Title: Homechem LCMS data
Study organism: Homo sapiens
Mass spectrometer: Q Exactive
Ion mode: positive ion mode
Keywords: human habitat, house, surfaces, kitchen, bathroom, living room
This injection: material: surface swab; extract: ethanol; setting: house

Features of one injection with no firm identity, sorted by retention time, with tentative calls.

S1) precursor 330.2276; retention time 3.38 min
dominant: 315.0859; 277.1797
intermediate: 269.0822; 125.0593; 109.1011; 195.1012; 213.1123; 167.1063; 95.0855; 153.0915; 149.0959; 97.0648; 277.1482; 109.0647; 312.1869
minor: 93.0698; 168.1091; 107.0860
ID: C17H32NO5+; most likely C17H28O5 as [M+NH4]+. No structure assigned. A better scan would help confirm this.
Assigned peaks: 93.0698 = C7H9+ | 95.0855 = C7H11+ | 97.0648 = C6H9O+ | 107.0860 = C8H11+ | 109.0647 = C7H9O+ | 109.1011 = C8H13+ | 125.0593 = C7H9O2+ | 149.0959 = C10H13O+ | 153.0915 = C9H13O2+ | 167.1063 = C10H15O2+ | 213.1123 = C11H17O4+ | 277.1797 = C17H25O3+ (2 H2O + NH3 lost)

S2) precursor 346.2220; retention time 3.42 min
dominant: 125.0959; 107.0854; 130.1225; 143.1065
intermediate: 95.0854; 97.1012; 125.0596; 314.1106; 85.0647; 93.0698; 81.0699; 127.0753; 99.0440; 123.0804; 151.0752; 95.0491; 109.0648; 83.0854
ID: Ion formula C17H32NO6+; adduct and structure open. A better scan would help confirm this.
Assigned peaks: 81.0699 = C6H9+ | 83.0854 = C6H11+ | 85.0647 = C5H9O+ | 93.0698 = C7H9+ | 95.0491 = C6H7O+ | 95.0854 = C7H11+ | 97.1012 = C7H13+ | 99.0440 = C5H7O2+ | 107.0854 = C8H11+ | 109.0648 = C7H9O+ | 123.0804 = C8H11O+ | 125.0596 = C7H9O2+ | 125.0959 = C8H13O+ | 127.0753 = C7H11O2+ | 143.1065 = C8H15O2+ | 151.0752 = C9H11O2+

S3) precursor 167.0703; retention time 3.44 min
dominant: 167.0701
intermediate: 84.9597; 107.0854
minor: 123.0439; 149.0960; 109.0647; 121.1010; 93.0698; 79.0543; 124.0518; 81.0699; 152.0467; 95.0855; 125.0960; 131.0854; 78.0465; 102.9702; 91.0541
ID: C9H11O3+; most likely C9H10O3 as [M+H]+. No structure assigned.
Assigned peaks: 78.0465 = C6H6+• | 79.0543 = C6H7+ (C3H4O3 lost) | 81.0699 = C6H9+ (C3H2O3 lost) | 91.0541 = C7H7+ (C2H4O3 lost) | 93.0698 = C7H9+ (C2H2O3 lost) | 95.0855 = C7H11+ (C2O3 lost) | 109.0647 = C7H9O+ (C2H2O2 lost) | 123.0439 = C7H7O2+ (C2H4O lost) | 124.0518 = C7H8O2+• | 152.0467 = C8H8O3+• | 167.0701 = C9H11O3+ (precursor)

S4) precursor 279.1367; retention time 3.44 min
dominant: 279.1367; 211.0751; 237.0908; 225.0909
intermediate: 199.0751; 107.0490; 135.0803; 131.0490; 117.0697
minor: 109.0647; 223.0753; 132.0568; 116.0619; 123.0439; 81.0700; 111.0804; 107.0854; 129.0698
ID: [M+H]+ of C19H18O2; a weak lead is Oc1ccc2cc1Oc1ccc(cc1)CCC=CC=CC2 or something close to it.
Assigned peaks: 81.0700 = C6H9+ | 107.0490 = C7H7O+ | 107.0854 = C8H11+ | 109.0647 = C7H9O+ | 111.0804 = C7H11O+ | 116.0619 = C9H8+• | 117.0697 = C9H9+ | 123.0439 = C7H7O2+ | 129.0698 = C10H9+ | 131.0490 = C9H7O+ | 132.0568 = C9H8O+• | 135.0803 = C9H11O+ | 199.0751 = C13H11O2+ (C6H8 lost) | 211.0751 = C14H11O2+ (C5H8 lost) | 223.0753 = C15H11O2+ (C4H8 lost) | 225.0909 = C15H13O2+ (C4H6 lost) | 237.0908 = C16H13O2+ (C3H6 lost) | 279.1367 = C19H19O2+ (precursor)
Ranked candidates for C19H18O2 [M+H]+: 0.41 Oc1ccc2cc1Oc1ccc(cc1)CCC=CC=CC2 | 0.03 Oc1ccc2cc1-c1cc(ccc1O)CCC=CC=CC2 | 0.56 not listed

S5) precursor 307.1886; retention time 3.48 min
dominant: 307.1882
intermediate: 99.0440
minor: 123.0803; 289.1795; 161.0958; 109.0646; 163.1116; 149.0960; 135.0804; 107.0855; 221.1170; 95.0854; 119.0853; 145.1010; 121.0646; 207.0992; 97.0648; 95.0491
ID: Fragments with one fitting formula: 163.1116 C11H15O+, 149.0960 C10H13O+, 145.1010 C11H13+, 135.0804 C9H11O+, 123.0803 C8H11O+, 121.0646 C8H9O+, 119.0853 C9H11+, 109.0646 C7H9O+, 107.0855 C8H11+, 99.0440 C5H7O2+, 97.0648 C6H9O+, 95.0854 C7H11+, 95.0491 C6H7O+. Formula: undetermined. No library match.

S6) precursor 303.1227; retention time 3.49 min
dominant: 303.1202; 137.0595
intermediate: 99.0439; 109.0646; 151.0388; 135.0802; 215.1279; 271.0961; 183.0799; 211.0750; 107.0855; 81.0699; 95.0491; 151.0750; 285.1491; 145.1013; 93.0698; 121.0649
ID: Precursor loses CH4O to 271.0961. Ranked ion formulas (unconfirmed): C17H19O5+, score 0.86. Assuming C17H19O5+: fragments: 271.0961 C16H15O4+, 211.0750 C14H11O2+, 183.0799 C13H11O+, 151.0750 C9H11O2+, 151.0388 C8H7O3+, 145.1013 C11H13+, 137.0595 C8H9O2+, 135.0802 C9H11O+, 121.0649 C8H9O+, 109.0646 C7H9O+, 107.0855 C8H11+, 99.0439 C5H7O2+, 95.0491 C6H7O+, 93.0698 C7H9+, 81.0699 C6H9+. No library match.

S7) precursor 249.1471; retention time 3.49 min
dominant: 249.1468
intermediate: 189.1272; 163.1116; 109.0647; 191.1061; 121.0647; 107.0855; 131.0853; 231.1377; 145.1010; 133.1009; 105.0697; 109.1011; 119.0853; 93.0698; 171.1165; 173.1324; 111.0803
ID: Ion formula probably C13H22NaO3+. This ion alone may not settle the call.
Assigned peaks: 93.0698 = C7H9+ | 105.0697 = C8H9+ | 107.0855 = C8H11+ | 109.0647 = C7H9O+ | 109.1011 = C8H13+ | 111.0803 = C7H11O+ | 119.0853 = C9H11+ | 121.0647 = C8H9O+ | 131.0853 = C10H11+ | 133.1009 = C10H13+ | 145.1010 = C11H13+ | 163.1116 = C11H15O+ (C2H7NaO2 lost) | 171.1165 = C13H15+ (H7NaO3 lost) | 173.1324 = C13H17+ (H5NaO3 lost) | 189.1272 = C13H17O+ (H5NaO2 lost) | 249.1468 = C13H22NaO3+ (precursor)

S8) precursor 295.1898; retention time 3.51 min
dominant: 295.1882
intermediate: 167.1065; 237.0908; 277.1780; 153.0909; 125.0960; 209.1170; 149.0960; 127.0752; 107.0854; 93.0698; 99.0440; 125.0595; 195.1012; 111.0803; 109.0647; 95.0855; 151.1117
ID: Precursor loses H2O to 277.1780. Fragments with one fitting formula: 151.1117 C10H15O+, 149.0960 C10H13O+, 127.0752 C7H11O2+, 125.0960 C8H13O+, 125.0595 C7H9O2+, 111.0803 C7H11O+, 109.0647 C7H9O+, 107.0854 C8H11+, 99.0440 C5H7O2+, 95.0855 C7H11+, 93.0698 C7H9+. Formula: undetermined. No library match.

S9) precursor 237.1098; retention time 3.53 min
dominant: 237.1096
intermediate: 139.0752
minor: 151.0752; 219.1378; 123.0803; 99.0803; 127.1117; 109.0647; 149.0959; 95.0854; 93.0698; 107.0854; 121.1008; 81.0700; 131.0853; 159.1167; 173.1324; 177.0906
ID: C11H18NaO4+; most likely C11H18O4 as [M+Na]+. No structure assigned. This ion alone may not settle the call.
Assigned peaks: 81.0700 = C6H9+ | 93.0698 = C7H9+ | 95.0854 = C7H11+ | 99.0803 = C6H11O+ | 107.0854 = C8H11+ | 109.0647 = C7H9O+ | 121.1008 = C9H13+ | 123.0803 = C8H11O+ | 127.1117 = C8H15O+ | 131.0853 = C10H11+ | 139.0752 = C8H11O2+ (C3H7NaO2 lost) | 149.0959 = C10H13O+ (CH5NaO3 lost) | 151.0752 = C9H11O2+ (C2H7NaO2 lost) | 177.0906 = C11H13O2+ (H5NaO2 lost) | 237.1096 = C11H18NaO4+ (precursor)

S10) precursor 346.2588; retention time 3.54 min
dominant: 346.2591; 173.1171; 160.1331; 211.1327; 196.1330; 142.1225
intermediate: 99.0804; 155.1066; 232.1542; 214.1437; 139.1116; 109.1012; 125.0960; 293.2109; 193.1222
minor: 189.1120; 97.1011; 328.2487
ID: C18H36NO5+; most likely C18H35NO5 as [M+H]+. No structure assigned.
Assigned peaks: 97.1011 = C7H13+ | 99.0804 = C6H11O+ | 109.1012 = C8H13+ | 125.0960 = C8H13O+ | 139.1116 = C9H15O+ | 142.1225 = C8H16NO+ | 155.1066 = C9H15O2+ | 160.1331 = C8H18NO2+ | 173.1171 = C9H17O3+ | 189.1120 = C9H17O4+ | 214.1437 = C11H20NO3+ | 232.1542 = C11H22NO4+ | 293.2109 = C18H29O3+ (2 H2O + NH3 lost) | 328.2487 = C18H34NO4+ (H2O lost) | 346.2591 = C18H36NO5+ (precursor)

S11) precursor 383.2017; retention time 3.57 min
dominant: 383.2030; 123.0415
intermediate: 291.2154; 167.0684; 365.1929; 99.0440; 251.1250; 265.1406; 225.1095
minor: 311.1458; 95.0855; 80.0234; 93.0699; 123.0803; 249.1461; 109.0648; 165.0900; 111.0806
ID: Ion formula probably C18H32NaO7+.
Assigned peaks: 93.0699 = C7H9+ | 95.0855 = C7H11+ | 99.0440 = C5H7O2+ | 109.0648 = C7H9O+ | 111.0806 = C7H11O+ | 123.0415 = C5H8NaO2+ | 123.0803 = C8H11O+ | 165.0900 = C10H13O2+ | 167.0684 = C7H12NaO3+ | 225.1095 = C10H18NaO4+ | 249.1461 = C13H22NaO3+ | 251.1250 = C12H20NaO4+ | 265.1406 = C13H22NaO4+ | 291.2154 = C15H31O5+ (C3HNaO2 lost) | 311.1458 = C14H24NaO6+ (C4H8O lost) | 365.1929 = C18H30NaO6+ (H2O lost) | 383.2030 = C18H32NaO7+ (precursor)

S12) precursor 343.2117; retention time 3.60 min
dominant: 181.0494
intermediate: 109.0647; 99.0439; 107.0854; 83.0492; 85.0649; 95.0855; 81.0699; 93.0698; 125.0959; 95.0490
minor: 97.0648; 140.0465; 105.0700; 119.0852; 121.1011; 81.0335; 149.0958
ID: Ion formula probably C18H31O6+.
Assigned peaks: 81.0335 = C5H5O+ | 81.0699 = C6H9+ | 83.0492 = C5H7O+ | 85.0649 = C5H9O+ | 93.0698 = C7H9+ | 95.0490 = C6H7O+ | 95.0855 = C7H11+ | 97.0648 = C6H9O+ | 99.0439 = C5H7O2+ | 105.0700 = C8H9+ | 107.0854 = C8H11+ | 109.0647 = C7H9O+ | 119.0852 = C9H11+ | 121.1011 = C9H13+ | 125.0959 = C8H13O+ | 149.0958 = C10H13O+ | 181.0494 = C9H9O4+

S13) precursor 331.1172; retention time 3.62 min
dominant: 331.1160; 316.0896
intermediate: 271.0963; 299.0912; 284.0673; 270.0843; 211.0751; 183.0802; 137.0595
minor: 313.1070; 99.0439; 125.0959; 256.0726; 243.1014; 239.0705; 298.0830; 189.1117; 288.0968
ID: C18H19O6+; most likely C18H18O6 as [M+H]+. No structure assigned.
Assigned peaks: 99.0439 = C5H7O2+ | 125.0959 = C8H13O+ | 137.0595 = C8H9O2+ | 183.0802 = C13H11O+ | 211.0751 = C14H11O2+ | 239.0705 = C15H11O3+ (C3H8O3 lost) | 243.1014 = C15H15O3+ (C3H4O3 lost) | 256.0726 = C15H12O4+• | 271.0963 = C16H15O4+ (C2H4O2 lost) | 284.0673 = C16H12O5+• | 299.0912 = C17H15O5+ (CH4O lost) | 313.1070 = C18H17O5+ (H2O lost) | 331.1160 = C18H19O6+ (precursor)

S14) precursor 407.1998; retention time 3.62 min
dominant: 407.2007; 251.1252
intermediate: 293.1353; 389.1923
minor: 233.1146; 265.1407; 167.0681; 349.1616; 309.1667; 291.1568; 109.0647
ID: Ranked ion formulas (unconfirmed): C15H32N2NaO9+, score 0.11. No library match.

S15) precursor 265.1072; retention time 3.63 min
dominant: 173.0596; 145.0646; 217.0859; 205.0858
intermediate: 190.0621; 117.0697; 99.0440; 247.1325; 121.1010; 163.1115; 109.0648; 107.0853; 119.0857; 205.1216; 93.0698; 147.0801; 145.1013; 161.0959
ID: Ion formula C14H17O5+; adduct and structure open. A better scan would help confirm this.
Assigned peaks: 93.0698 = C7H9+ | 99.0440 = C5H7O2+ | 107.0853 = C8H11+ | 109.0648 = C7H9O+ | 117.0697 = C9H9+ | 119.0857 = C9H11+ | 121.1010 = C9H13+ | 145.0646 = C10H9O+ | 145.1013 = C11H13+ | 147.0801 = C10H11O+ | 161.0959 = C11H13O+ | 163.1115 = C11H15O+ | 173.0596 = C11H9O2+ (C3H8O3 lost) | 190.0621 = C11H10O3+• | 205.0858 = C12H13O3+ (C2H4O2 lost) | 217.0859 = C13H13O3+ (CH4O2 lost)
